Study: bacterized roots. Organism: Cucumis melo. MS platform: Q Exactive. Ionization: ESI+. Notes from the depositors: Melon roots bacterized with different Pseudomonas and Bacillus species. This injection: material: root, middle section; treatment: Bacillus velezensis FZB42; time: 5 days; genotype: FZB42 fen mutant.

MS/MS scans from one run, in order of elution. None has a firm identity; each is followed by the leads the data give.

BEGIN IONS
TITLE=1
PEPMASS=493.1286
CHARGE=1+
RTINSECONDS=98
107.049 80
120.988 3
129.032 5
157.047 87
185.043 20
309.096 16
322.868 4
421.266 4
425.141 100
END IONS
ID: Low-mass fragments fit 107.049 C7H7O+. Tentative formulas, best first: C25H26NaO7S+ (score 0.19, explains 87%); C21H26NaO12+ (score 0.09, explains 87%).

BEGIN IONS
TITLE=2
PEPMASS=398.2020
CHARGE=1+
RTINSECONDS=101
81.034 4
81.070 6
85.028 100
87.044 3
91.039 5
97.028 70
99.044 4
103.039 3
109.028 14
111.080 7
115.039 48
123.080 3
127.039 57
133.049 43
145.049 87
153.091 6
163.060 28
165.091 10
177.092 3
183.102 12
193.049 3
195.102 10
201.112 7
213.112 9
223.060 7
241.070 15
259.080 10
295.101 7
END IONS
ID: [M+NH4]+ of C16H28O10; a weak lead is C=C(C)CCOC1OC(COC2OCC(O)C(O)C2O)C(O)C(O)C1O or something close to it. Class: Fatty Acyls. (p = 0.52).
Structure candidates for C16H28O10 [M+NH4]+, most likely first: C=C(C)CCOC1OC(COC2OCC(O)C(O)C2O)C(O)C(O)C1O: 0.08; C=C(C)CCOC1OC(COC2OC(CO)C(O)C2O)C(O)C(O)C1O: 0.05; CCC=CCOC1OC(COC2OCC(O)C(O)C2O)C(O)C(O)C1O: 0.05; not listed: 0.82
Assigned peaks: m/z 295.101 C11H19O9+; m/z 213.112 C11H17O4+; m/z 201.112 C10H17O4+; m/z 195.102 C11H15O3+; m/z 183.102 C10H15O3+; m/z 165.091 C10H13O2+; m/z 163.060 C6H11O5+; m/z 153.091 C9H13O2+; m/z 145.049 C6H9O4+; m/z 133.049 C5H9O4+; m/z 127.039 C6H7O3+; m/z 115.039 C5H7O3+; m/z 111.080 C7H11O+; m/z 109.028 C6H5O2+; m/z 97.028 C5H5O2+; m/z 91.039 C3H7O3+; m/z 85.028 C4H5O2+; m/z 81.070 C6H9+

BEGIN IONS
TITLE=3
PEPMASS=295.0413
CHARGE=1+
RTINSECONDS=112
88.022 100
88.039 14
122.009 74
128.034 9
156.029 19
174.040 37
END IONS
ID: Tentative composition C9H15N2O5S2+. Another ion of the same compound would help confirm this. (p = 0.72).
Assigned peaks: m/z 156.029 C6H6NO4+; m/z 128.034 C5H6NO3+; m/z 88.039 C3H6NO2+; m/z 88.022 C3H6NS+

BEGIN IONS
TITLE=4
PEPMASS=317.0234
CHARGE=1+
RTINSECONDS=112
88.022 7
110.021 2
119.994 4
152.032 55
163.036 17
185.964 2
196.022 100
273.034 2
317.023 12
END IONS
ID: Tentative composition C9H14N2NaO5S2+. Class: Carboxylic acids and derivatives. (p = 0.73).
Assigned peaks: m/z 317.023 C9H14N2NaO5S2+ precursor; m/z 152.032 C5H7NNaO3+; m/z 88.022 C3H6NS+

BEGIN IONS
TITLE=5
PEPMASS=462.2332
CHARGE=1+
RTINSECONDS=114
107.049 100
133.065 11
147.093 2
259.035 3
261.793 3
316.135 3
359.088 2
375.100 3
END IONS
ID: Tentative composition C21H36NO10+. (p = 0.65).
Assigned peaks: m/z 133.065 C9H9O+; m/z 107.049 C7H7O+

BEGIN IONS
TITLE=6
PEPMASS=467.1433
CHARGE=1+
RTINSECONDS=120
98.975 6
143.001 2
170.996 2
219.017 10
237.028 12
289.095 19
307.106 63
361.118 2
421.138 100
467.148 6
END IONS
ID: Likely metal adduct ion. (p = 0.72)

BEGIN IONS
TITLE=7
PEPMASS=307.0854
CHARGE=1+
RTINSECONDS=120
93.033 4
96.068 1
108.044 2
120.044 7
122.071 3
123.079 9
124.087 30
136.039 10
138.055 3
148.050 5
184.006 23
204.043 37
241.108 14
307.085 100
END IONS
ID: Likely Cc1cc(C)nc(NS(=O)(=O)c2ccc(NC=O)cc2)n1 (C13H14N4O3S, [M+H]+). Class: Benzene and substituted derivatives. (p = 0.73).
Structure candidates for C13H14N4O3S [M+H]+, most likely first: Cc1cc(C)nc(NS(=O)(=O)c2ccc(NC=O)cc2)n1: 0.73; not listed: 0.27
Assigned peaks: m/z 307.085 C13H15N4O3S+ precursor; m/z 241.108 C13H13N4O+ loss of H2O2S; m/z 204.043 C6H10N3O3S+; m/z 184.006 C7H6NO3S+; m/z 148.050 C7H6N3O+; m/z 138.055 C7H8NO2+; m/z 136.039 C7H6NO2+; m/z 124.087 C6H10N3+; m/z 123.079 C6H9N3+•; m/z 122.071 C6H8N3+; m/z 120.044 C7H6NO+; m/z 108.044 C6H6NO+; m/z 93.033 C6H5O+

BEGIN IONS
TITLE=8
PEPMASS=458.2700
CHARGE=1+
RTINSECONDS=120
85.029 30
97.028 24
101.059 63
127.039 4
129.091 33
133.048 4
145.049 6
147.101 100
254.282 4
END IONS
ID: Low-mass fragments fit 101.059 C5H9O2+, 97.028 C5H5O2+, 85.029 C4H5O2+.
